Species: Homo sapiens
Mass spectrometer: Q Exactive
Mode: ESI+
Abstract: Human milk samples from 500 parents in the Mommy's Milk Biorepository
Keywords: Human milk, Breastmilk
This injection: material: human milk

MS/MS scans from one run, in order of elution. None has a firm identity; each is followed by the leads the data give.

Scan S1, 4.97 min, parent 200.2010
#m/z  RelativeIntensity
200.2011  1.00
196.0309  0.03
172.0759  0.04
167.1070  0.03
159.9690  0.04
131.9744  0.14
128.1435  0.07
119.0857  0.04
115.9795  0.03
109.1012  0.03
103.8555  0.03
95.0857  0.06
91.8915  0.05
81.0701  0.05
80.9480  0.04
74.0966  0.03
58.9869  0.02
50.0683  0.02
Tentative composition C12H26NO+.

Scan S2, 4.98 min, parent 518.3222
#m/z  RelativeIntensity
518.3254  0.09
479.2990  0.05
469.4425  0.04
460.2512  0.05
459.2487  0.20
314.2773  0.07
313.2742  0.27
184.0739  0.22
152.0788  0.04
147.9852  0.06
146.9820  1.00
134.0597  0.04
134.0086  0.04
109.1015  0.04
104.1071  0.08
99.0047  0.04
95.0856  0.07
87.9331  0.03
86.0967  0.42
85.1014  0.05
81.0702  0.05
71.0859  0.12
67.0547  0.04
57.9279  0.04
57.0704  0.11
Tentatively the lipid LPC 16:0 (C24H50NO7P, [M+Na]+). Confidence 0.70.
Annotated peaks: 518.3254 = C24H50NNaO7P+ (precursor); 459.2487 = C21H41NaO7P+ loss of C3H9N; 313.2742 = C19H37O3+; 146.9820 = C2H5NaO4P+; 109.1015 = C8H13+; 104.1071 = C5H14NO+; 95.0856 = C7H11+; 86.0967 = C5H12N+; 85.1014 = C6H13+; 81.0702 = C6H9+; 71.0859 = C5H11+; 57.0704 = C4H9+

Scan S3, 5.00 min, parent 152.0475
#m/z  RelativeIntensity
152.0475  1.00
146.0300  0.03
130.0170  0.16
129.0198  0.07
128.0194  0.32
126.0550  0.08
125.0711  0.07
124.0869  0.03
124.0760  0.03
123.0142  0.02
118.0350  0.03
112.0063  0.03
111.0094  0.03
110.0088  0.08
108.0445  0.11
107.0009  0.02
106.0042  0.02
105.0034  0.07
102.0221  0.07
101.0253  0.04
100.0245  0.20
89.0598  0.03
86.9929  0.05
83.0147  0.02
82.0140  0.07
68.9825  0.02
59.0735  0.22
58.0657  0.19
Tentative composition C6H11KNO+. This ion alone may not settle the call.

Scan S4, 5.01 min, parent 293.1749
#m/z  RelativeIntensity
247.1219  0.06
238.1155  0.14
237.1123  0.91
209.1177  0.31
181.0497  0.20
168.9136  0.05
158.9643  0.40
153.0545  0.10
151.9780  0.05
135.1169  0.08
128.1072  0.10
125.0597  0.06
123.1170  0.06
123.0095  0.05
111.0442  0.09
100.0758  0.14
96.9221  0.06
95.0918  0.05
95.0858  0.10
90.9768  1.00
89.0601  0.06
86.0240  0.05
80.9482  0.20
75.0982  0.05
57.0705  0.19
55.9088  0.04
Tentative composition C17H25O4+. This scan alone may not settle the call. Much of the strong signal is not assigned to this ion.

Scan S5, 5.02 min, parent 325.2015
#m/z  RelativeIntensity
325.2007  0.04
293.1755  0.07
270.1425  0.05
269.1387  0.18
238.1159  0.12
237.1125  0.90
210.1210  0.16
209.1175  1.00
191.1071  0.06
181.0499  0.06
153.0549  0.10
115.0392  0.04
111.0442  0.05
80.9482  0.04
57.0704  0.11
C18H29O5+; most likely C18H28O5 as [M+H]+. No structure assigned. Confidence 0.82.
Annotated peaks: 325.2007 = C18H29O5+ (precursor); 293.1755 = C17H25O4+ loss of CH4O; 269.1387 = C14H21O5+ loss of C4H8; 237.1125 = C13H17O4+ loss of C5H12O; 209.1175 = C12H17O3+ loss of C6H12O2; 191.1071 = C12H15O2+ loss of C6H14O3; 181.0499 = C9H9O4+ loss of C9H20O; 153.0549 = C8H9O3+ loss of C10H20O2; 115.0392 = C5H7O3+; 111.0442 = C6H7O2+; 57.0704 = C4H9+

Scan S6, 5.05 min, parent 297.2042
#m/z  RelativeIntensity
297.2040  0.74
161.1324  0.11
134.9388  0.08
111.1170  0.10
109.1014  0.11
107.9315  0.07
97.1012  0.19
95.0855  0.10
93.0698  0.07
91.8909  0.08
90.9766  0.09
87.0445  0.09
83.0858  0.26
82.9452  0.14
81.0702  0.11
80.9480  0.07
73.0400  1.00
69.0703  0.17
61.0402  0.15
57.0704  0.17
Tentative composition C15H30NaO4+. This scan alone may not settle the call.

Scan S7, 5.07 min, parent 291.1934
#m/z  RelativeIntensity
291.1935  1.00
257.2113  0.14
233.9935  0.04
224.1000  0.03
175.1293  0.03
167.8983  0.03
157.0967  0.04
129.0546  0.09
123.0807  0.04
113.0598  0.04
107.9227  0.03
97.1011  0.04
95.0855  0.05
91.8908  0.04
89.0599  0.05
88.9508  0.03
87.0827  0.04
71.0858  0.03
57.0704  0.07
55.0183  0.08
The ion is C16H28NaO3+. This ion alone may not settle the call. Confidence 0.95.
Annotated peaks: 291.1935 = C16H28NaO3+ (precursor); 129.0546 = C6H9O3+ loss of C10H19Na; 123.0807 = C8H11O+ loss of C8H17NaO2; 113.0598 = C6H9O2+ loss of C10H19NaO; 97.1011 = C7H13+ loss of C9H15NaO3; 95.0855 = C7H11+ loss of C9H17NaO3; 71.0858 = C5H11+; 57.0704 = C4H9+; 55.0183 = C3H3O+

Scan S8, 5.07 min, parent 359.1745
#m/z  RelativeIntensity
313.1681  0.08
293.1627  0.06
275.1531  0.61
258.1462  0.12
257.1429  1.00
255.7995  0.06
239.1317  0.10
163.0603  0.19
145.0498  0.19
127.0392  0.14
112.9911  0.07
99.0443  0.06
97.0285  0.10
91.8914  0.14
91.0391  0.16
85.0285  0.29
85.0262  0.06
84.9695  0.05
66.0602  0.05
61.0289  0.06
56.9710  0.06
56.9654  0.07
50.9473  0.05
Fragments with one fitting formula: 145.0498 C6H9O4+, 127.0392 C6H7O3+, 99.0443 C5H7O2+, 97.0285 C5H5O2+, 91.0391 C3H7O3+, 85.0285 C4H5O2+, 61.0289 C2H5O2+.
